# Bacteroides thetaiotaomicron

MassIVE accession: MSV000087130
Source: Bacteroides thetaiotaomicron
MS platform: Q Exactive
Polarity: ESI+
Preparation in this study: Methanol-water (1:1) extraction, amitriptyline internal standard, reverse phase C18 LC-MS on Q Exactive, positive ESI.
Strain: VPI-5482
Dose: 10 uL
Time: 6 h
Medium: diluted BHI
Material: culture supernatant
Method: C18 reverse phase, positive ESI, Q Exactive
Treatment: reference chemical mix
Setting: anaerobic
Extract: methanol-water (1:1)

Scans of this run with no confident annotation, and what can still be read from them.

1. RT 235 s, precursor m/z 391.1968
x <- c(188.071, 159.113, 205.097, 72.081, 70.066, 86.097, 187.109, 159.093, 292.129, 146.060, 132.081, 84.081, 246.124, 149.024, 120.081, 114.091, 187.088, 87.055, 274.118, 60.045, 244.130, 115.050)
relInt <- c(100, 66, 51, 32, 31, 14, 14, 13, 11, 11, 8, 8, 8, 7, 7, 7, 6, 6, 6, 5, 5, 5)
Tentatively CC(C)C(NC(=O)C(N)CO)C(=O)NC(Cc1c[nH]c2ccccc12)C(=O)O or a related isomer (C19H26N4O5, [M+H]+).
Candidates for C19H26N4O5 [M+H]+, with the chance of each: CC(C)C(N)C(=O)NC(CO)C(=O)NC(Cc1c[nH]c2ccccc12)C(=O)O (0.21) | CC(C)C(NC(=O)C(N)CO)C(=O)NC(Cc1c[nH]c2ccccc12)C(=O)O (0.03) | something else (0.76)
Peak assignments: 292.129 C14H18N3O4+ | 274.118 C14H16N3O3+ | 246.124 C13H16N3O2+ | 244.130 C10H18N3O4+ | 205.097 C11H13N2O2+ | 188.071 C11H10NO2+ | 187.109 C8H15N2O3+ | 187.088 C11H11N2O+ | 159.113 C7H15N2O2+ | 149.024 C8H5O3+ | 146.060 C9H8NO+ | 132.081 C9H10N+ | 120.081 C8H10N+ | 115.050 C4H7N2O2+ | 114.091 C6H12NO+ | 87.055 C3H7N2O+ | 86.097 C5H12N+ | 84.081 C5H10N+ | 72.081 C4H10N+ | 70.066 C4H8N+ | 60.045 C2H6NO+

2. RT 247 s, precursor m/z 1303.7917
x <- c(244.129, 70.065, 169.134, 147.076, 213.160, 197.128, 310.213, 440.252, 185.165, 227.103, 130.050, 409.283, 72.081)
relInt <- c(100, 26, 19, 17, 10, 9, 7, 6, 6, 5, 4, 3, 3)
Small ions: 169.134 C9H17N2O+, 147.076 C5H11N2O3+, 70.065 C4H8N+.

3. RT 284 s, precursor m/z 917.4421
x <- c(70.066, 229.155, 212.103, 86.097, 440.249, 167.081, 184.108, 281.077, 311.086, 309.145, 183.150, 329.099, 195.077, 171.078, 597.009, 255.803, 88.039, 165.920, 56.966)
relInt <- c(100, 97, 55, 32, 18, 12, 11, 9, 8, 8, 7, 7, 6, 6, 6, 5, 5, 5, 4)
Small ions: 167.081 C8H11N2O2+, 86.097 C5H12N+, 70.066 C4H8N+.

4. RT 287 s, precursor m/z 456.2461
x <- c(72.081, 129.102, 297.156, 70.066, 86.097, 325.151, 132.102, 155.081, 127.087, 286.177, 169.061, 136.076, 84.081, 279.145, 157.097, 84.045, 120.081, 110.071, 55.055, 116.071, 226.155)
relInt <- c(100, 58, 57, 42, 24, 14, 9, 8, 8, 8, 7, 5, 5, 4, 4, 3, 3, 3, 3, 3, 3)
Likely formula C20H33N5O7 ([M+H]+, ion C20H34N5O7+).
Peak assignments: 325.151 C14H21N4O5+ | 297.156 C13H21N4O4+ | 286.177 C13H24N3O4+ | 169.061 C7H9N2O3+ | 155.081 C7H11N2O2+ | 136.076 C8H10NO+ | 132.102 C6H14NO2+ | 129.102 C6H13N2O+ | 127.087 C6H11N2O+ | 86.097 C5H12N+ | 84.081 C5H10N+ | 72.081 C4H10N+ | 70.066 C4H8N+

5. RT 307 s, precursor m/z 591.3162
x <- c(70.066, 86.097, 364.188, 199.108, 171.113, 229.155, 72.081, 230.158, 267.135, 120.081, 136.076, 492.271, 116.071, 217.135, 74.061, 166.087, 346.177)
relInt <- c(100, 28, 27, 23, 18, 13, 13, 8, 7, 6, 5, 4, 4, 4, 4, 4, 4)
Small ions: 171.113 C8H15N2O2+, 120.081 C8H10N+, 86.097 C5H12N+, 72.081 C4H10N+, 70.066 C4H8N+.

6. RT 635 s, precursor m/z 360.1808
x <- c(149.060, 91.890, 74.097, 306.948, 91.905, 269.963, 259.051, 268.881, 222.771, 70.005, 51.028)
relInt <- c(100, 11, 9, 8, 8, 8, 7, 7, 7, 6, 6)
Tentative composition C20H26NO5+.
Peak assignments: 149.060 C9H9O2+ | 74.097 C4H12N+

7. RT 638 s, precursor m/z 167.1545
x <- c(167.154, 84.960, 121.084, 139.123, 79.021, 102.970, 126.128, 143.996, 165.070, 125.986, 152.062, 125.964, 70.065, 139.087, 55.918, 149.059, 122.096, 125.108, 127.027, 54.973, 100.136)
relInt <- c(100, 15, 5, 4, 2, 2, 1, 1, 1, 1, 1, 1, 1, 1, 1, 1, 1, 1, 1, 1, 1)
Tentative composition C10H19N2+. The call may need more than this one scan.

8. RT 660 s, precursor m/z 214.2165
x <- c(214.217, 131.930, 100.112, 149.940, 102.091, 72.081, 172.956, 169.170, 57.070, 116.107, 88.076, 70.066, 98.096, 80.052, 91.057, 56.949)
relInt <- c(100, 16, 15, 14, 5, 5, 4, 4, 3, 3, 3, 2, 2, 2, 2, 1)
Likely formula C13H27NO ([M+H]+, ion C13H28NO+).
